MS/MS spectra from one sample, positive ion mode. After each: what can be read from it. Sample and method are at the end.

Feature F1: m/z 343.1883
strong (>30%): 343.189 [C19H28NaO4+ precursor]
medium (5-30%): 173.060 [C11H9O2+] 187.076 [C12H11O2+] 222.925 240.232 248.941
weak (<5%): 79.054 [C6H7+] 81.070 [C6H9+] 91.054 [C7H7+] 93.070 [C7H9+] 95.086 [C7H11+] 97.065 [C6H9O+] 105.070 [C8H9+] 107.086 [C8H11+] 109.101 [C8H13+] 111.081 [C7H11O+] 117.070 [C9H9+] 119.085 [C9H11+] 121.101 [C9H13+] 131.086 [C10H11+] 133.101 [C10H13+] 141.070 [C11H9+] 145.066 [C10H9O+] 145.101 [C11H13+] 147.044 [C9H7O2+] 149.097 [C10H13O+] 157.102 [C12H13+] 159.081 [C11H11O+] 173.096 [C12H13O+] 187.112 [C13H15O+] 201.091 [C13H13O2+] 215.107 [C14H15O2+] 216.115 [C14H16O2+•] 299.965 311.165 325.181
Result: The ion is C19H28NaO4+. Another ion of the same compound would help confirm this. tR 609 s.

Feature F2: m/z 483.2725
strong (>30%): 104.107 113.060 [C6H9O2+] 114.063 117.054 [C5H9O3+] 155.011 [C3H8O5P+] 253.047 [C8H14O7P+] 276.931
medium (5-30%): 81.070 [C6H9+] 93.070 [C7H9+] 95.049 [C6H7O+] 95.086 [C7H11+] 97.065 [C6H9O+] 98.984 [H4O4P+] 105.070 [C8H9+] 107.086 [C8H11+] 109.065 [C7H9O+] 109.101 [C8H13+] 119.086 [C9H11+] 121.065 [C8H9O+] 121.101 [C9H13+] 123.081 [C8H11O+] 131.086 [C10H11+] 133.101 [C10H13+] 135.080 [C9H11O+] 145.101 [C11H13+] 147.081 [C10H11O+] 155.107 [C9H15O2+] 157.102 [C12H13+] 159.117 [C12H15+] 163.112 [C11H15O+] 177.090 [C11H13O2+] 187.112 [C13H15O+] 190.893 197.021 [C5H10O6P+] 218.889 277.935
Result: A weak lead: LPG 16:1, C22H43O9P, [M+H]+. A better scan would help confirm this. tR 607 s.

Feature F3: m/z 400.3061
strong (>30%): 226.180 [C13H24NO2+]
medium (5-30%): 81.070 [C6H9+] 83.086 [C6H11+] 95.086 [C7H11+] 97.101 [C7H13+] 99.044 [C5H7O2+] 107.086 [C8H11+] 109.101 [C8H13+] 121.101 [C9H13+] 161.133 [C12H17+] 163.148 [C12H19+] 179.143 [C12H19O+] 180.175 [C12H22N+] 196.170 [C12H22NO+] 198.185 [C12H24NO+] 208.170 [C13H22NO+] 224.165 [C13H22NO2+] 283.264 [C18H35O2+] 355.211
weak (<5%): 93.070 [C7H9+] 97.065 [C6H9O+] 119.086 [C9H11+] 133.101 [C10H13+] 181.159 [C12H21O+] 368.231
Result: Ion formula probably C22H42NO5+. tR 606 s.

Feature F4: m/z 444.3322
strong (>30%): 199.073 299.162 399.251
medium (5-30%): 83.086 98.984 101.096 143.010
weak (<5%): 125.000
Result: Ion C24H46NO6+, likely [M+NH4]+ of C24H42O6; structure open. Much of the strong signal is not assigned to this ion. tR 619 s.

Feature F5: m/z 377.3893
strong (>30%): 377.389 [C25H49N2+ precursor]
medium (5-30%): 153.139 [C9H17N2+] 261.104 265.264 [C17H33N2+]
weak (<5%): 349.278
Result: [M]+ of C25H49N2; best candidate, uncertain: 2-hexyl-1,3-dioctylimidazol-1-ium, CCCCCCCCn1cc[n+](CCCCCCCC)c1CCCCCC. Class: Azoles. tR 619 s.
Chance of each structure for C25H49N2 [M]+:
- 2-hexyl-1,3-dioctylimidazol-1-ium, CCCCCCCCn1cc[n+](CCCCCCCC)c1CCCCCC, p=53%
- not listed, p=47%

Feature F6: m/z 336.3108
strong (>30%): 89.060 133.086 151.097 [C6H15O4+]
medium (5-30%): 83.086 [C6H11+] 85.101 [C6H13+] 86.105 90.063 95.086 [C7H11+] 134.089 195.123 196.127 213.184 291.253 [C16H35O4+] 301.215 304.234 319.228
weak (<5%): 107.071 [C4H11O3+] 287.165
Result: [M+NH4]+ of C18H38O4; probably Triethylene Glycol Monododecyl Ether, CCCCCCCCCCCCOCCOCCOCCO or a near isomer. tR 614 s.
Chance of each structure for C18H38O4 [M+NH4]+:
- Triethylene Glycol Monododecyl Ether, CCCCCCCCCCCCOCCOCCOCCO, p=44%
- not listed, p=56%

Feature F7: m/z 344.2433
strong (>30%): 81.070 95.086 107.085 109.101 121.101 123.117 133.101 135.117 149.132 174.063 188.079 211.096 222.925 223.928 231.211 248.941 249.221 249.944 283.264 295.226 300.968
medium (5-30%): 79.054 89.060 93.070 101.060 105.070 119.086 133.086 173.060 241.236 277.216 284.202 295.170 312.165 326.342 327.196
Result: The ion is C18H34NO5+. A better scan would help confirm this. tR 615 s.

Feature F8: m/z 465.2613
strong (>30%): 311.258 [C19H35O3+]
medium (5-30%): 81.070 [C6H9+] 83.086 [C6H11+] 93.070 [C7H9+] 95.086 [C7H11+] 97.101 [C7H13+] 98.984 [H4O4P+] 107.086 [C8H11+] 109.101 [C8H13+] 117.055 [C5H9O3+] 121.101 [C9H13+] 137.000 [C3H6O4P+] 155.010 [C3H8O5P+] 237.222 [C16H29O+] 253.047 [C8H14O7P+] 447.250 [C22H40O7P+]
weak (<5%): 79.054 [C6H7+] 119.085 [C9H11+] 133.101 [C10H13+] 135.117 [C10H15+]
Result: Ion formula probably C22H42O8P+. tR 613 s.

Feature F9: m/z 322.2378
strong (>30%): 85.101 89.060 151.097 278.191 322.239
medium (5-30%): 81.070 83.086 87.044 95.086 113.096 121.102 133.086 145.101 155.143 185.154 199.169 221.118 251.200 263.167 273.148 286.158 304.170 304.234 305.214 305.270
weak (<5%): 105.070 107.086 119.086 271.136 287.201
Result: Ion C19H32NO3+, likely [M+NH4]+ of C19H28O3; structure open. Much of the strong signal is not assigned to this ion. tR 616 s.

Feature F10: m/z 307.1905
strong (>30%): 163.076 [C10H11O2+] 289.180 [C18H25O3+]
medium (5-30%): 79.055 [C6H7+] 81.070 [C6H9+] 83.086 [C6H11+] 93.070 [C7H9+] 95.086 [C7H11+] 97.101 [C7H13+] 105.070 [C8H9+] 107.086 [C8H11+] 109.101 [C8H13+] 121.102 [C9H13+] 125.096 [C8H13O+] 135.081 [C9H11O+] 137.097 [C9H13O+] 149.096 [C10H13O+] 153.091 [C9H13O2+] 165.054 [C9H9O3+] 169.042 171.102 [C9H15O3+] 175.112 [C12H15O+] 189.112 [C9H17O4+] 191.107 [C12H15O2+] 229.159 [C16H21O+] 233.154 [C15H21O2+] 261.186 [C17H25O2+] 271.170 [C18H23O2+] 289.214 307.192 [C18H27O4+ precursor]
weak (<5%): 109.065 [C7H9O+] 133.065 [C9H9O+] 133.101 [C10H13+] 159.117 [C12H15+] 173.096 [C12H13O+] 243.175 [C17H23O+] 275.165 [C17H23O3+]
Result: A weak lead: FA 18:5;O2, C18H26O4, [M+H]+. tR 609 s.

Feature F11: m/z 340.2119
strong (>30%): 207.102 [C12H15O3+] 235.097 267.123 [C14H19O5+]
medium (5-30%): 93.070 [C7H9+] 95.086 [C7H11+] 115.039 [C5H7O3+] 151.112 [C10H15O+] 273.186 305.211
weak (<5%): 107.085 [C8H11+] 200.200 [C12H26NO+] 291.195
Result: Ion formula probably C18H30NO5+. tR 611 s.

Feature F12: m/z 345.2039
strong (>30%): 345.204 [C21H29O4+ precursor]
medium (5-30%): 81.070 [C6H9+] 93.070 [C7H9+] 95.086 [C7H11+] 101.060 [C5H9O2+] 105.070 [C8H9+] 107.086 [C8H11+] 109.065 [C7H9O+] 109.101 [C8H13+] 119.086 [C9H11+] 121.101 [C9H13+] 127.039 [C6H7O3+] 133.101 [C10H13+] 135.081 [C9H11O+] 145.101 [C11H13+] 161.096 [C11H13O+] 163.075 [C10H11O2+] 171.117 [C13H15+] 191.144 [C13H19O+] 213.127 [C15H17O+] 241.122 [C16H17O2+] 253.159 [C18H21O+] 267.175 [C19H23O+] 285.185 [C19H25O2+] 295.169 [C20H23O2+] 299.201 [C20H27O2+] 313.178 327.196 [C21H27O3+]
weak (<5%): 79.055 [C6H7+] 83.086 [C6H11+] 123.080 [C8H11O+] 131.085 [C10H11+] 149.096 [C10H13O+] 157.102 [C12H13+] 159.117 [C12H15+] 169.101 [C13H13+]
Result: Ion formula probably C21H29O4+. tR 614 s.

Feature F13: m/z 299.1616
strong (>30%): 83.086 [C6H11+] 101.096 [C6H13O+] 199.073 [C6H16O5P+] 253.195 299.163 [C12H28O6P+ precursor]
medium (5-30%): 81.070 [C6H9+] 85.101 [C6H13+] 93.070 [C7H9+] 95.086 [C7H11+] 97.101 [C7H13+] 98.984 [H4O4P+] 101.060 [C5H9O2+] 105.070 [C8H9+] 107.086 [C8H11+] 109.101 [C8H13+] 111.081 [C7H11O+] 113.096 [C7H13O+] 119.086 [C9H11+] 121.101 [C9H13+] 125.000 [C2H6O4P+] 133.101 [C10H13+] 143.011 [C2H8O5P+] 147.117 [C11H15+] 155.085 [C12H11+] 159.117 [C12H15+] 197.133 203.180 211.148 221.190 239.201 257.191 268.163
weak (<5%): 123.117 [C9H15+] 161.133 [C12H17+] 173.096 239.144
Result: [M+H]+ of C12H27O6P; probably Bis(2-butoxyethyl) hydrogen phosphate, CCCCOCCOP(=O)(O)OCCOCCCC or a near isomer. Class: Organic phosphoric acids and derivatives. tR 620 s.
Chance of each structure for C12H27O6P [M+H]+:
- Bis(2-butoxyethyl) hydrogen phosphate, CCCCOCCOP(=O)(O)OCCOCCCC, p=29%
- not listed, p=71%

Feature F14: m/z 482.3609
strong (>30%): 104.107 [C5H14NO+]
medium (5-30%): 86.097 [C5H12N+] 125.000 [C2H6O4P+] 184.074 [C5H15NO4P+] 482.361 [C24H53NO6P+ precursor]
Result: Probably LPC O-16:0, C24H52NO6P, as [M+H]+. tR 610 s.

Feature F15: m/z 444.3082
strong (>30%): 199.073 [C6H16O5P+] 299.162 [C12H28O6P+] 399.251 [C18H40O7P+]
medium (5-30%): 83.086 [C6H11+] 98.984 [H4O4P+] 101.096 [C6H13O+] 143.010 [C2H8O5P+]
weak (<5%): 125.000 [C2H6O4P+]
Result: Ion C20H47NO7P+, likely [M+NH4]+ of C20H43O7P; structure open. tR 620 s.
Chance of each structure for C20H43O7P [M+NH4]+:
- CCCCCCOCCOP(=O)(OCCOCCCC)OCCOCCCC (in silico), p=10%
- not listed, p=90%

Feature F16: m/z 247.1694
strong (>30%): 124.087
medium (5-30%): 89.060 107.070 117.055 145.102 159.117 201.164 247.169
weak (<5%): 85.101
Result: The ion is C16H23O2+. tR 616 s.

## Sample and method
Source given for the study: Ocean Environmental Samples
Mass spectrometer: Q Exactive
Method: Q Exactive LC-MS
Dataset: 220420 PlumesBlooms EnvMetabOrbi
Accession: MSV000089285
